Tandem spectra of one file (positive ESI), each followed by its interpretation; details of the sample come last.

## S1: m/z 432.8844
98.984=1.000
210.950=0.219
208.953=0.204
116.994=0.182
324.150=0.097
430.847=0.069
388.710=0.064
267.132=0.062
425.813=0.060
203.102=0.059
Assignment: Reads as inorganic or metal-containing ion. Elutes at 22 s.

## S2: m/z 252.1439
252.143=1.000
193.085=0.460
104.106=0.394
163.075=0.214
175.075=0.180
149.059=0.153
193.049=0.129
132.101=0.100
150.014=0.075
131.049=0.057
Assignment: Ion C10H22NO6+, likely [M]+ of C10H22NO6; structure open. A better scan would help confirm this. Elutes at 37 s.
Peak assignments: 104.106 = C5H14NO+ loss of C5H8O5 | 131.049 = C9H7O+ loss of CH15NO5 | 132.101 = C6H14NO2+ loss of C4H8O4 | 149.059 = C9H9O2+ loss of CH13NO4 | 163.075 = C10H11O2+ loss of H11NO4 | 252.143 = precursor
Ranked candidates for C10H22NO6 [M]+: C[N+](C)(C)CCOC(=O)C(O)C(O)C(O)CO (in silico): 14% | not listed: 86%

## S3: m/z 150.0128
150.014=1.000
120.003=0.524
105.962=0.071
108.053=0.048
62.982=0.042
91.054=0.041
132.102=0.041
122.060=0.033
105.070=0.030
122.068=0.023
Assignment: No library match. No confident formula. Losses from the precursor: CH2O to 120.003. Elutes at 37 s.

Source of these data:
Mass spectrometer: Q Exactive
Study design: Deep (>500 m) Pacific Ocean seawater samples from several sites were analysed for refractory dissolved organic matter by untargeted mass spectrometry. The design is descriptive across sampling sites, with blanks and standards as controls.
Sample metadata: run type: blank
Project: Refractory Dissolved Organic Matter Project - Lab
Keywords: dissolved organic matter
